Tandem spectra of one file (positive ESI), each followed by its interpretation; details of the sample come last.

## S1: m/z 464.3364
428.3141 / 100 C27H42NO3+,
339.2660 / 28 C24H35O+,
429.3173 / 28,
321.2552 / 12 C24H33+,
105.0680 / 7 C8H9+,
107.0829 / 6,
340.2710 / 6,
446.3200 / 5 C27H44NO4+,
430.3248 / 4,
109.0984 / 3,
119.0840 / 3,
322.2559 / 3,
91.0478 / 3,
297.2233 / 2
Assignment: [M+H]+ of C27H45NO5; probably CC(CCC(=O)NCCC(=O)O)C1CCC2C3CCC4CC(O)CCC4(C)C3CC(O)C12C or a near isomer. Class: Steroids and steroid derivatives. (p = 0.74). Eluted at 19.5 min.

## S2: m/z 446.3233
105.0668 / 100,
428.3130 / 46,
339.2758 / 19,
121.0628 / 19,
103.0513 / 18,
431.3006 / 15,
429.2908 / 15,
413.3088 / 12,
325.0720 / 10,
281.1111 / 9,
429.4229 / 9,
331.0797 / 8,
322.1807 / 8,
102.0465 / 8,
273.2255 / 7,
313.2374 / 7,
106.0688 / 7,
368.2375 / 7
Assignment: Tentative composition C27H44NO4+. This scan alone may not settle the call. Eluted at 19.5 min.

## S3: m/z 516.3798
516.3821 / 100 C35H50NO2+ (precursor),
380.3289 / 44 C27H42N+,
98.0921 / 15,
381.3338 / 11,
382.3415 / 3 C27H44N+,
105.0668 / 2,
364.2943 / 1,
338.1337 / 1,
269.1076 / 1,
514.3042 / 1
Assignment: Tentative composition C35H50NO2+. Class: Steroids and steroid derivatives. (p = 0.86). Eluted at 19.6 min.
Structure candidates for C35H49NO2 [M+H]+, most likely first: CC1CCC2C(C)C3C(CC4C5CC=C6CC(OC(=O)Cc7ccccc7)CCC6(C)C5CCC43C)N2C1 (in silico), p=8%; CC1CCC2C(C)C3CCC4C(CC5C4CC=C4CC(OC(=O)Cc6ccccc6)CCC45C)C3CN2C1 (in silico), p=6%; none of these, p=86%

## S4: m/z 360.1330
314.1273 / 100 C20H16N3O+,
360.1361 / 53 C21H18N3O3+ (precursor),
315.1322 / 22,
167.0626 / 6,
358.3242 / 4,
140.0503 / 4,
103.0523 / 3,
316.1403 / 2,
107.0443 / 2
Assignment: Tentatively O=C(NC(Cc1ccccc1)C(=O)O)c1nccc2c1[nH]c1ccccc12 (C21H17N3O3, [M+H]+). Class: Carboxylic acids and derivatives. (p = 0.65). Eluted at 19.6 min.
Structure candidates for C21H17N3O3 [M+H]+, most likely first: O=C(NC(Cc1ccccc1)C(=O)O)c1nccc2c1[nH]c1ccccc12, p=65%; O=C(NC(Cc1ccccc1)C(=O)O)c1cc2c(cn1)[nH]c1ccccc12, p=4%; none of these, p=31%

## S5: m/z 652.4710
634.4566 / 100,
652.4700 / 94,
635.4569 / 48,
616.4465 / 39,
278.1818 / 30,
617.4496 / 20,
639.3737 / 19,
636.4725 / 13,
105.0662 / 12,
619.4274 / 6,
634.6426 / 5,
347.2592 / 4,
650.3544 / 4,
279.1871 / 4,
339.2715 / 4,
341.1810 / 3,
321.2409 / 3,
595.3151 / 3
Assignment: Losses from the precursor: H2O to 634.4566, 2 H2O to 616.4465. Ranked ion formulas (unconfirmed): C39H62N3O5+ 0.09. Eluted at 19.6 min.

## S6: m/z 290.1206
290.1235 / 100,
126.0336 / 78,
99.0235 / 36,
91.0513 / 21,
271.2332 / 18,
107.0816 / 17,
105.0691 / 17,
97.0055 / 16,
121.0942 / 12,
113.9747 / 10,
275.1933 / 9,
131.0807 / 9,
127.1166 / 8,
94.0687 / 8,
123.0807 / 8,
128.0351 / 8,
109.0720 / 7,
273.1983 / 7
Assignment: Ranked ion formulas (unconfirmed): C10H21NNaO7+ 0.17. Eluted at 19.6 min.

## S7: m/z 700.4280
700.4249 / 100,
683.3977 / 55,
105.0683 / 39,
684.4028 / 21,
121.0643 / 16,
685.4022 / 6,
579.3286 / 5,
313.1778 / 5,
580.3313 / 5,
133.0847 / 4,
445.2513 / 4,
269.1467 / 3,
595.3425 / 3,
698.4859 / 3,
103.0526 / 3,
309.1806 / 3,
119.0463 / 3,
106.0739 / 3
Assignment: Losses from the precursor: NH3 to 683.3977. Ranked ion formulas (unconfirmed): C36H62NO12+ 0.52; C42H58N3O6+ 0.13. If right, neutral C36H58O12, [M+NH4]+. Assuming C36H62NO12+: main product ions: 683.3977 C36H59O12+, 595.3425 C32H51O10+, 580.3313 C27H50NO12+, 579.3286 C28H51O12+, 313.1778 C20H25O3+, 309.1806 C21H25O2+, 133.0847 C6H13O3+, 121.0643 C8H9O+, 105.0683 C8H9+, 103.0526 C8H7+. Eluted at 19.6 min.

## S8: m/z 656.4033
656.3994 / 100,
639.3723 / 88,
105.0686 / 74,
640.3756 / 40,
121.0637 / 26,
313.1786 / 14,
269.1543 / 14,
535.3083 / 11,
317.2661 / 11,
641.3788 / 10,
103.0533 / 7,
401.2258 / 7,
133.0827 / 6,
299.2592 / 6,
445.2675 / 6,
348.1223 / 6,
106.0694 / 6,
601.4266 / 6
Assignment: Losses from the precursor: NH3 to 639.3723. Ranked ion formulas (unconfirmed): C34H58NO11+ 0.25. Eluted at 19.7 min.

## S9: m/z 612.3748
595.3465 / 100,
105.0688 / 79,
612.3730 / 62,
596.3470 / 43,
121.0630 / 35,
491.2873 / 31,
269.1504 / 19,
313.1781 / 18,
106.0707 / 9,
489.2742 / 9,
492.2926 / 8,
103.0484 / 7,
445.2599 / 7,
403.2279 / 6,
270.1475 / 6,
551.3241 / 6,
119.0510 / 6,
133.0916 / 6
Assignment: Losses from the precursor: NH3 to 595.3465. Low-mass fragments fit 103.0484 C3H7N2O2+. Ranked ion formulas (unconfirmed): C33H50N5O6+ 0.16. Eluted at 19.7 min.

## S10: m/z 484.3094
466.2955 / 100 C26H44NO4S+,
467.3028 / 30,
107.0850 / 24 C8H11+,
341.2784 / 19 C24H37O+,
323.2690 / 16 C24H35+,
468.3028 / 15,
126.0216 / 12 C2H8NO3S+,
119.0763 / 11,
316.1491 / 11,
100.0727 / 10,
105.0757 / 9,
384.2247 / 9,
337.2444 / 9,
98.0742 / 9,
350.1261 / 8,
318.1243 / 7,
280.1559 / 7,
469.2788 / 7
Assignment: [M+H]+ of C26H45NO5S; probably Taurolithocholic acid, CC(CCC(=O)NCCS(=O)(=O)O)C1CCC2C3CCC4CC(O)CCC4(C)C3CCC12C or a near isomer. Class: Steroids and steroid derivatives. (p = 0.89). Eluted at 19.7 min.
Structure candidates for C26H45NO5S [M+H]+, most likely first: Taurolithocholic acid, CC(CCC(=O)NCCS(=O)(=O)O)C1CCC2C3CCC4CC(O)CCC4(C)C3CCC12C, p=35%; CC(CCC(=O)NCCS(=O)(=O)O)C1CCC2C3C(O)CC4CCCCC4(C)C3CCC12C, p=5%; none of these, p=60%

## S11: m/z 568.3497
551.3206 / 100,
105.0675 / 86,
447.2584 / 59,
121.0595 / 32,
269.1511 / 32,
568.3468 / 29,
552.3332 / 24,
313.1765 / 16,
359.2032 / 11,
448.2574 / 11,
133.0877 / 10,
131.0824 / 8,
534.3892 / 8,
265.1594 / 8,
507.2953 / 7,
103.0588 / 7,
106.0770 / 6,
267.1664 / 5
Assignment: Losses from the precursor: NH3 to 551.3206. Eluted at 19.7 min.

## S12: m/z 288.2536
106.0854 / 100 C4H12NO2+,
288.2501 / 20 C16H34NO3+ (precursor),
270.2429 / 17 C16H32NO2+,
107.0915 / 8,
271.2424 / 6,
95.0833 / 6 C7H11+,
126.0369 / 3,
123.1294 / 2
Assignment: Tentatively Lauryl diethanolamide, CCCCCCCCCCCC(=O)N(CCO)CCO or a related isomer (C16H33NO3, [M+H]+). This scan alone may not settle the call. (p = 0.54). Eluted at 19.7 min.
Structure candidates for C16H33NO3 [M+H]+, most likely first: Lauryl diethanolamide, CCCCCCCCCCCC(=O)N(CCO)CCO, p=54%; N-(1,3-dihydroxybutan-2-yl)dodecanamide, CCCCCCCCCCCC(=O)NC(CO)C(C)O, p=3%; none of these, p=43%

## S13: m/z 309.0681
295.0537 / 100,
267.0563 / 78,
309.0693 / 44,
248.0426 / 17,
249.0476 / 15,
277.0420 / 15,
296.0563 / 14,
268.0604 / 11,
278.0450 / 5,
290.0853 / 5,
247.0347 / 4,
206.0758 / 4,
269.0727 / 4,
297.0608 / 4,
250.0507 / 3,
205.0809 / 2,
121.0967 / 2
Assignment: Losses from the precursor: CH4O to 277.0420, C2H2O to 267.0563, C2H4O2 to 249.0476. Eluted at 19.7 min.

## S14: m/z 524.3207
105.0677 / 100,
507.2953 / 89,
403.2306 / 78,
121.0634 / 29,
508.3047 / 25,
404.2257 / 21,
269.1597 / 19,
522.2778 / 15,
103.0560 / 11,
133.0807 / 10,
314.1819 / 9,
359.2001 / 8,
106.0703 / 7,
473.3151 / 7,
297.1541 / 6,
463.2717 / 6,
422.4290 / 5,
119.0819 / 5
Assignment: Losses from the precursor: NH3 to 507.2953. Eluted at 19.7 min.

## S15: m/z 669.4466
669.4490 / 100 C39H61N2O7+ (precursor),
615.4156 / 98 C39H55N2O4+,
651.4296 / 70 C39H59N2O6+,
650.4529 / 54,
633.4347 / 53,
497.3725 / 50,
652.4343 / 36,
634.4253 / 32,
515.3774 / 26 C31H51N2O4+,
102.0841 / 18,
498.3683 / 18,
616.4125 / 17 C36H58NO7+,
154.0790 / 17,
573.4079 / 16,
359.2103 / 15 C24H27N2O+,
617.4254 / 15,
591.3918 / 15 C33H55N2O7+,
635.4309 / 15
Assignment: Tentative composition C39H61N2O7+. (p = 0.59). Eluted at 19.8 min.

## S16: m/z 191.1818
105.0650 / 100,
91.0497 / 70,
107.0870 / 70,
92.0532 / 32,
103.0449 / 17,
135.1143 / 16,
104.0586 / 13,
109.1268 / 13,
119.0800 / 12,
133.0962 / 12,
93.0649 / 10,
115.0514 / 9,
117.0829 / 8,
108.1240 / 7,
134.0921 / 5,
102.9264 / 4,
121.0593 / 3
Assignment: Tentative composition C14H23+. This scan alone may not settle the call. Some main peaks are unassigned, so the spectrum may be mixed. Eluted at 19.8 min.

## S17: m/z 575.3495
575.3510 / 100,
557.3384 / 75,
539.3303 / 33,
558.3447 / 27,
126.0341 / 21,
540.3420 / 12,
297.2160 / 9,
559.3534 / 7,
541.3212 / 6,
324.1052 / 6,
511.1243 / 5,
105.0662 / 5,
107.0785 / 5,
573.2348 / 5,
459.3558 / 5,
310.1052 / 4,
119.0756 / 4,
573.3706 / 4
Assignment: Losses from the precursor: H2O to 557.3384. Ranked ion formulas (unconfirmed): C28H51N2O10+ 0.31. Eluted at 19.9 min.

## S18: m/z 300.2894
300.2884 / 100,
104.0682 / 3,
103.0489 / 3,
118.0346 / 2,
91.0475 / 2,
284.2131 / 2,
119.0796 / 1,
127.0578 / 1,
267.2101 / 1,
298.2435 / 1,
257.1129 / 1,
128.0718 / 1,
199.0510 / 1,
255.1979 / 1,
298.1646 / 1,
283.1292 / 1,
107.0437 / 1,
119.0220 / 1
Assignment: Tentative composition C18H38NO2+. Eluted at 19.9 min.

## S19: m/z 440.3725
369.3133 / 100 C26H41O+,
387.3238 / 57 C26H43O2+,
370.3170 / 17,
105.0612 / 13,
388.3369 / 12 C22H46NO4+,
351.3057 / 9 C26H39+,
371.3149 / 6,
389.3300 / 5,
367.2883 / 4,
269.0845 / 4,
292.0721 / 4,
264.1568 / 4,
312.1027 / 4,
438.2857 / 3,
438.1659 / 3,
350.2617 / 3,
285.1654 / 3,
301.1706 / 3
Assignment: C26H50NO4+; most likely C26H46O4 as [M+NH4]+. No structure assigned. Class: Steroids and steroid derivatives. (p = 0.81). Eluted at 20.0 min.
Structure candidates for C26H46O4 [M+NH4]+, most likely first: CC(CCC(C)(C)O)C1CCC2C3C(O)CC4CC(O)CCC4(C)C3CC(O)C12C, p=31%; CCC(O)CCC(C)C1CCC2C3C(O)CC4CC(O)CCC4(C)C3CC(O)C12C, p=3%; none of these, p=66%

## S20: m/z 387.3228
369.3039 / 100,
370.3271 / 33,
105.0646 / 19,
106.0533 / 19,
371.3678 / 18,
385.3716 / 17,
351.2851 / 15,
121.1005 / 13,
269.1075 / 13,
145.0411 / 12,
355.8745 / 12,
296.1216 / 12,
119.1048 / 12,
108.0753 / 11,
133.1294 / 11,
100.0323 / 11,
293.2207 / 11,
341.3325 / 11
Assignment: Tentative composition C21H43N2O4+. Some main peaks are unassigned, so the spectrum may be mixed. Eluted at 20.0 min.

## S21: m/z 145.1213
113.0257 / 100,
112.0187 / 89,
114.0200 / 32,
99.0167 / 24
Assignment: Tentative composition C8H17O2+. This scan alone may not settle the call. Some main peaks are unassigned, so the spectrum may be mixed. Eluted at 20.0 min.

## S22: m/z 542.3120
464.2814 / 100 C26H42NO4S+,
465.2804 / 29,
459.3396 / 23,
105.0616 / 12,
460.3506 / 11,
466.2941 / 10 C26H44NO4S+,
107.0797 / 7,
281.1470 / 6,
292.0585 / 5,
522.2227 / 5,
527.3294 / 5,
540.3952 / 4,
525.3901 / 4,
353.2523 / 4,
422.2056 / 4,
509.1688 / 4,
381.3363 / 4,
446.1096 / 4
Assignment: Tentative composition C28H48NO7S+. This ion alone may not settle the call. (p = 0.84). Eluted at 20.1 min.

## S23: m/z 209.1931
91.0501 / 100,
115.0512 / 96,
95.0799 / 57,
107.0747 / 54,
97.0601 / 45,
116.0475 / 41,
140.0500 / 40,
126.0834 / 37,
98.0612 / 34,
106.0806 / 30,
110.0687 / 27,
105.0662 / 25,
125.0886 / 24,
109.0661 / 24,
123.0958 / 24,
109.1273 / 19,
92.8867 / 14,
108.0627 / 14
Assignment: Low-mass fragments fit 109.0661 C7H9O+. Eluted at 20.1 min.

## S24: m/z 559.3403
464.2797 / 100 C26H42NO4S+,
465.2809 / 30,
466.2880 / 10,
524.3022 / 10 C28H46NO6S+,
107.0790 / 5,
542.3231 / 4,
525.3012 / 3,
367.1787 / 3,
105.0653 / 2,
121.0980 / 2,
557.3817 / 2,
95.0812 / 2,
305.0937 / 2,
133.0937 / 2,
293.2040 / 2
Assignment: Tentatively CC(=O)OC1CCC2(C)C(C1)CC(O)C1C2CCC2(C)C(C(C)CCC(=O)NCCS(=O)(=O)O)CCC12 or a related isomer (C28H47NO7S, [M+NH4]+). Class: Steroids and steroid derivatives. (p = 0.50). Eluted at 20.1 min.
Structure candidates for C28H47NO7S [M+NH4]+, most likely first: CC(=O)OC1CCC2(C)C(C1)CC(O)C1C2CCC2(C)C(C(C)CCC(=O)NCCS(=O)(=O)O)CCC12, p=39%; CC(=O)OC1CCC2(C)C(CCC3C2CC(O)C2(C)C(C(C)CCC(=O)NCCS(=O)(=O)O)CCC32)C1 (in silico), p=5%; none of these, p=56%

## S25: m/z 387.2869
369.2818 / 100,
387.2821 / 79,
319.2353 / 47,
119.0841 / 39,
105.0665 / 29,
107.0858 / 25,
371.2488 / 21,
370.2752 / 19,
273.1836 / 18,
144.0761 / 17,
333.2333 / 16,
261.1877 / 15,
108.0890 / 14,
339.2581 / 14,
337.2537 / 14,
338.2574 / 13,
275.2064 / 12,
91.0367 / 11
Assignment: Low-mass fragments fit 107.0858 C8H11+, 91.0367 C3H7O3+. Eluted at 20.3 min.

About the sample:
Sample origin: Bacillus subtilis
Instrument: micrOTOF-Q II
Sample: extract: ethyl acetate; medium: A1 liquid medium; method: C18 reverse phase, ESI positive, micrOTOF-Q II; insecticidal activity class: A; material: bacterial culture extract
Title: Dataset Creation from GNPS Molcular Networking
